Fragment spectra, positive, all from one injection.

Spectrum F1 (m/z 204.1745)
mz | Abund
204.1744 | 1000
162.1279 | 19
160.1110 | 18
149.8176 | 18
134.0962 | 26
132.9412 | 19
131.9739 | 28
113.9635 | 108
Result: Precursor loses C3H6 to 162.1279. Tentative composition C14H22N+. This spectrum alone may not be enough to confirm it. Eluted at 4.4 min.

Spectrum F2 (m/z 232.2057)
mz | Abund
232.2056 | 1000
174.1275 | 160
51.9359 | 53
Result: The ion is C16H26N+. This scan alone may not settle the call. Eluted at 5.0 min.

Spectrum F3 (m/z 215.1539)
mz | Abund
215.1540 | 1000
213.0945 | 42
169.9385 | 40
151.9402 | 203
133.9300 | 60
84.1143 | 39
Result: Tentative composition C14H19N2+. Eluted at 4.1 min.

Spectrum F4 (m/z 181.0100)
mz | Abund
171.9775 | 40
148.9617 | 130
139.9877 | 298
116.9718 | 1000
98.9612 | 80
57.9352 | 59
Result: Likely inorganic or metal-containing ion. Eluted at 4.3 min.

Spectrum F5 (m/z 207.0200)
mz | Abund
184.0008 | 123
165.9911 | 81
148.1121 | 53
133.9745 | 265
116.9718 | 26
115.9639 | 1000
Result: Likely inorganic or metal-containing ion. This scan alone may not settle the call. Eluted at 4.4 min.

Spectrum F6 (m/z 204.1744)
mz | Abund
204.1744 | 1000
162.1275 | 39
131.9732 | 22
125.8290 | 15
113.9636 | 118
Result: Precursor loses C3H6 to 162.1275. Tentative composition C14H22N+. This spectrum alone may not be enough to confirm it. Eluted at 4.6 min.

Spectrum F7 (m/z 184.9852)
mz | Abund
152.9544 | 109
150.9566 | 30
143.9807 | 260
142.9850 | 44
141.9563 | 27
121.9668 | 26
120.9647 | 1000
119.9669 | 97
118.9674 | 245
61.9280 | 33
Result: Likely inorganic or metal-containing ion. Eluted at 4.3 min.

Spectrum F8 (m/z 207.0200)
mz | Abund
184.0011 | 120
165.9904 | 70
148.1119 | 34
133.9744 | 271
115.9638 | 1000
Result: Likely inorganic or metal-containing ion. This scan alone may not settle the call. Eluted at 4.2 min.

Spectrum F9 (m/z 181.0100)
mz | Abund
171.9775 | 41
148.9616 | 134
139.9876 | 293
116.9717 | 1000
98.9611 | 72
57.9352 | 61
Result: Likely inorganic or metal-containing ion. Eluted at 4.4 min.

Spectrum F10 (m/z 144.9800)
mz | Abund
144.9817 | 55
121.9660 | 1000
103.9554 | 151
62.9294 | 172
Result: Likely inorganic or metal-containing ion. This scan alone may not settle the call. Eluted at 4.5 min.

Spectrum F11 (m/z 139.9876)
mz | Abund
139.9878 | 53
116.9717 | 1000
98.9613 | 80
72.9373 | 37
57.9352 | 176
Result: Likely inorganic or metal-containing ion. Eluted at 4.4 min.

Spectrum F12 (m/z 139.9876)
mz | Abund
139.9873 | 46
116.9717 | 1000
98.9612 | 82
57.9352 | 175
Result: Likely inorganic or metal-containing ion. Eluted at 5.1 min.

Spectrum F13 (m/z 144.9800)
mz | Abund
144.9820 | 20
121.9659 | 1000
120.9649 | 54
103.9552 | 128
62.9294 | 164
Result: Likely inorganic or metal-containing ion. This scan alone may not settle the call. Eluted at 4.6 min.

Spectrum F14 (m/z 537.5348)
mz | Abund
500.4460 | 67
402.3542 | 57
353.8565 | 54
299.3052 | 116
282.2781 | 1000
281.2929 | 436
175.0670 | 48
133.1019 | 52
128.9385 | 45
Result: Tentatively N-[2-(hexadecanoylamino)ethyl]hexadecanamide, CCCCCCCCCCCCCCCC(=O)NCCNC(=O)CCCCCCCCCCCCCCC or a related isomer (C34H68N2O2, [M+H]+). This scan alone may not settle the call. Eluted at 4.8 min.
Structure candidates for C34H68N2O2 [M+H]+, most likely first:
- N-[2-(hexadecanoylamino)ethyl]hexadecanamide, CCCCCCCCCCCCCCCC(=O)NCCNC(=O)CCCCCCCCCCCCCCC: 62%
- something else: 38%

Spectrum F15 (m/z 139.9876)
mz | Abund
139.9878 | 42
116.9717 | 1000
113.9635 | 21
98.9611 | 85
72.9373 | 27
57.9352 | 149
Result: Likely inorganic or metal-containing ion. Eluted at 4.6 min.

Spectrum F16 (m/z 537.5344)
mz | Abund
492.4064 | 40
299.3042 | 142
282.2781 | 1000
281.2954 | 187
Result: Tentatively N-[2-(hexadecanoylamino)ethyl]hexadecanamide, CCCCCCCCCCCCCCCC(=O)NCCNC(=O)CCCCCCCCCCCCCCC or a related isomer (C34H68N2O2, [M+H]+). Eluted at 4.2 min.
Structure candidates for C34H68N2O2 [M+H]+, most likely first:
- N-[2-(hexadecanoylamino)ethyl]hexadecanamide, CCCCCCCCCCCCCCCC(=O)NCCNC(=O)CCCCCCCCCCCCCCC: 42%
- 2-hexyl-N-[2-(2-hexyldecanoylamino)ethyl]decanamide, CCCCCCCCC(CCCCCC)C(=O)NCCNC(=O)C(CCCCCC)CCCCCCCC: 4%
- something else: 54%

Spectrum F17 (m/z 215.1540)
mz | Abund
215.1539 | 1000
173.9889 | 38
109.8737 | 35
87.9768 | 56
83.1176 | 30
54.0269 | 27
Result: Tentative composition C14H19N2+. Eluted at 5.0 min.

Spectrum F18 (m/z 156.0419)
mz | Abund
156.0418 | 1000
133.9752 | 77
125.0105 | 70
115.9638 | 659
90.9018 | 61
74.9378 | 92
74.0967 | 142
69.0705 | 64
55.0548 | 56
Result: Likely inorganic or metal-containing ion. This scan alone may not settle the call. Eluted at 5.2 min.

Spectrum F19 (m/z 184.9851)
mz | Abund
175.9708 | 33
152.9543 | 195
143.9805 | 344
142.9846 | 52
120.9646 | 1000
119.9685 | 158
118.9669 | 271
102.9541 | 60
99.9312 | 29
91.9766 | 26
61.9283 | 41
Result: Likely inorganic or metal-containing ion. Eluted at 4.1 min.

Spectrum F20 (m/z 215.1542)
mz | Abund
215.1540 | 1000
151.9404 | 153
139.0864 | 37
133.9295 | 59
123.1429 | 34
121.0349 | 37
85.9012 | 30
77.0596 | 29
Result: Unassigned. Eluted at 4.3 min.

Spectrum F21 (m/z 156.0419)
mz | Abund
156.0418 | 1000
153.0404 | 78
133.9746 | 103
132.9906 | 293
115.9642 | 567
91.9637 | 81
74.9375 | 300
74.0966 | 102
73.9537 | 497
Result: Likely inorganic or metal-containing ion. Eluted at 4.6 min.

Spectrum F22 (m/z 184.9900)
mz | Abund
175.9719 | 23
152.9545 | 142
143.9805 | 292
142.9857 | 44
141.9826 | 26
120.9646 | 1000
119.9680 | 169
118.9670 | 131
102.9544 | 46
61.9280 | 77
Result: Likely inorganic or metal-containing ion. Eluted at 5.1 min.

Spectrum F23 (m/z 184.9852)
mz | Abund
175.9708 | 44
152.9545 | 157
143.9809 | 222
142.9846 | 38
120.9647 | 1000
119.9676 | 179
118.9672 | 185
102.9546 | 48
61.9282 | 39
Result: Likely inorganic or metal-containing ion. Eluted at 4.6 min.

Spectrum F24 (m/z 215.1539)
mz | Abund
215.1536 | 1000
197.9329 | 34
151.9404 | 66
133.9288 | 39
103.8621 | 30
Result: Tentative composition C14H19N2+. Eluted at 4.7 min.

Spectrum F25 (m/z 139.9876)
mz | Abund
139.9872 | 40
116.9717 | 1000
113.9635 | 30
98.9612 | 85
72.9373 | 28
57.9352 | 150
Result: Likely inorganic or metal-containing ion. Eluted at 4.1 min.

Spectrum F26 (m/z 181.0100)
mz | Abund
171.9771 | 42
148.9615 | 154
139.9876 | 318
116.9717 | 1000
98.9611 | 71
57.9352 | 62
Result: Likely inorganic or metal-containing ion. Eluted at 5.1 min.

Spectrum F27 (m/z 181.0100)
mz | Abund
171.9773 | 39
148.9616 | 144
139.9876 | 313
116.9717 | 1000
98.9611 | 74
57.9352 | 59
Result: Likely inorganic or metal-containing ion. Eluted at 5.0 min.

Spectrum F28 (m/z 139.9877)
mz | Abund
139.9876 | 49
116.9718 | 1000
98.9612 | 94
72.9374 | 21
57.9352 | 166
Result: Likely inorganic or metal-containing ion. Eluted at 4.8 min.

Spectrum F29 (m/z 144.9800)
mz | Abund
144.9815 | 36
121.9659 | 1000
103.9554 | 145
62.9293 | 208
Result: Likely inorganic or metal-containing ion. This scan alone may not settle the call. Eluted at 4.1 min.

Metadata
Acquired on: Q Exactive
Run type: blank
Method: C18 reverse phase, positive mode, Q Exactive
Data set: CMI - SEED - Cecum Metabolomics
Accession: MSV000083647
